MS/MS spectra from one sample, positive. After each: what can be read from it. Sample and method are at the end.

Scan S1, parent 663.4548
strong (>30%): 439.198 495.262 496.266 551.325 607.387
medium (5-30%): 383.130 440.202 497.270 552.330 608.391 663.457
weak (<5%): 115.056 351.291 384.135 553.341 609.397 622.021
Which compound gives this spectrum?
Composition C42H64O4P+; not identified further. A better scan would help confirm this. Retention 440 s.

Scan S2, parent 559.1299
strong (>30%): 559.128 [C26H25ClN6NaO3S+ precursor]
medium (5-30%): 223.044 225.038 [C9H6N4NaO2+] 227.022 300.052 301.049 357.058 358.059
weak (<5%): 151.014 207.016 224.044 226.045 [C11H13ClNS+] 267.987 269.977 283.032 284.996 285.996 299.049 301.200 303.013 [C10H7ClN5NaO3+•] 355.063 356.067 371.095
Best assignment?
Ion formula probably C26H25ClN6NaO3S+. A better scan would help confirm this. Retention 372 s.
Chance of each structure for C26H25ClN6O3S [M+Na]+: N#CCCN(C1CCCC1)S(=O)(=O)c1ccc(Nc2ncc3c(n2)-c2ccc(Cl)cc2NC(=O)C3)cc1 (8%); [C-]#[N+]CCN(C1CCCC1)S(=O)(=O)c1ccc(Nc2ncc3c(n2)-c2ccc(Cl)cc2NC(=O)C3)cc1 (3%); none of these (89%)

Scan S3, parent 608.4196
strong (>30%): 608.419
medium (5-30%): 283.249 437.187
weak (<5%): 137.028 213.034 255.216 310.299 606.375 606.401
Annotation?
Ion formula probably C31H64NO6P2+. A better scan would help confirm this. Retention 471 s.

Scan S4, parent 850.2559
strong (>30%): 299.048 355.060 356.060 359.018 371.092 [C23H15O5+]
medium (5-30%): 167.032 223.044 [C7H11O8+] 224.045 225.029 239.079 266.982 [C3H7O14+] 281.035 [C5H13O13+] 284.994 [C3H9O15+] 285.994 297.070 300.048 [C12H12O9+•] 341.006 357.059 360.017 [C9H12O15+•] 361.018 372.091 [C15H18NO10+] 373.085 429.081 [C21H17O10+] 430.083 431.082 [C17H19O13+] 445.112 [C22H21O10+] 446.116
weak (<5%): 73.008 149.019 286.992 298.067 301.044 303.009 358.059 415.037 447.109
Identity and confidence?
Ion formula probably C42H44NO18+. Another ion of the same compound would help confirm this. Retention 458 s.

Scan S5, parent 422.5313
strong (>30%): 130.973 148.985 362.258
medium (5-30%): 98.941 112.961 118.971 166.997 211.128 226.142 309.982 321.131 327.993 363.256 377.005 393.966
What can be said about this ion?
Reads as inorganic or metal-containing ion. A better scan would help confirm this. Retention 317 s.

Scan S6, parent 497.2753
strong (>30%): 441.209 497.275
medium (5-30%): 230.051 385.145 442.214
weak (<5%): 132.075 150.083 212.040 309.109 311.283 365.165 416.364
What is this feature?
Ion formula probably C26H34N8NaO+. A better scan would help confirm this. Retention 341 s.

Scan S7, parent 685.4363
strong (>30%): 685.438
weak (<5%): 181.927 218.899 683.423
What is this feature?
Composition C42H63NaO4P+; not identified further. Another ion of the same compound would help confirm this. Retention 493 s.

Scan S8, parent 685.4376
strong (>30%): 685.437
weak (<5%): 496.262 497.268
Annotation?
Composition C42H63NaO4P+; not identified further. Another ion of the same compound would help confirm this. Retention 438 s.

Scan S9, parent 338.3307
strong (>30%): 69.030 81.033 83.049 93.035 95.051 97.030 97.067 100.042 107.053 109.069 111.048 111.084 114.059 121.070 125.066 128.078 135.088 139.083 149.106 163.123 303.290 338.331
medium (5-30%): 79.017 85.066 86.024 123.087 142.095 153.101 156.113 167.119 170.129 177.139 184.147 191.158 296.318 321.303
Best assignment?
Neutral losses: NH3 to 321.303. Small ions: 86.024 C3H4NO2+. Retention 405 s.

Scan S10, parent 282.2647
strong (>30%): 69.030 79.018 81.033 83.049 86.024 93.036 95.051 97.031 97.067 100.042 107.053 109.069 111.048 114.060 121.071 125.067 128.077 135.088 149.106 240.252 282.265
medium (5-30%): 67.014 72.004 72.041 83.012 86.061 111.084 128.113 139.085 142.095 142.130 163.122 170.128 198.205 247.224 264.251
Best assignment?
Small ions: 79.018 C5H3O+. Retention 358 s.

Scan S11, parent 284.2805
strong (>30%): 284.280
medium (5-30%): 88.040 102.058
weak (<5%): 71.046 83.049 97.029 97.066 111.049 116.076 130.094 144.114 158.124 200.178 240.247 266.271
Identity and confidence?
Small ions: 83.049 C5H7O+. Retention 380 s.

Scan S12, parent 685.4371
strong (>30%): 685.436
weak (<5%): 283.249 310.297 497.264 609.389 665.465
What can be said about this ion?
Ion formula probably C37H67O7P2+. A better scan would help confirm this. Retention 439 s.

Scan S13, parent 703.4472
strong (>30%): 495.262 [C28H41NaO4P+] 551.327 607.390 663.450
medium (5-30%): 194.981 [C6H5NaO4P+] 226.936 439.195 496.268 552.328 608.394 701.416 703.456
weak (<5%): 117.928
Which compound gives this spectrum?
Ion formula probably C42H65NaO5P+. Retention 512 s.

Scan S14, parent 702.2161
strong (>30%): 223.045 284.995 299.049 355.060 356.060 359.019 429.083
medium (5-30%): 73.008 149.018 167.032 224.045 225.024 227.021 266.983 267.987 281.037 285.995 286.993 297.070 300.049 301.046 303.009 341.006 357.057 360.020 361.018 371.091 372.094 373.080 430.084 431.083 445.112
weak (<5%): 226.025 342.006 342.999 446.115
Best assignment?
Ranked ion formulas (unconfirmed): C32H36N3O15+ (100% of fragment height). Retention 414 s.

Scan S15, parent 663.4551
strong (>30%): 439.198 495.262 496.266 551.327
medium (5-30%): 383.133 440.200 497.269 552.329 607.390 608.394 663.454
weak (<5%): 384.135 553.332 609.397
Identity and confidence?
Composition C42H64O4P+; not identified further. A better scan would help confirm this. Retention 501 s.

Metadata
Sample origin: Staphylococcus sp.
MS platform: impact HD
Material: culture extract of skin isolate
Setting: human skin isolate
Medium: TSB
Extract: SPE HLB, 100% MeOH elution
Title: Human Skin Microbiome Isolates
Keywords: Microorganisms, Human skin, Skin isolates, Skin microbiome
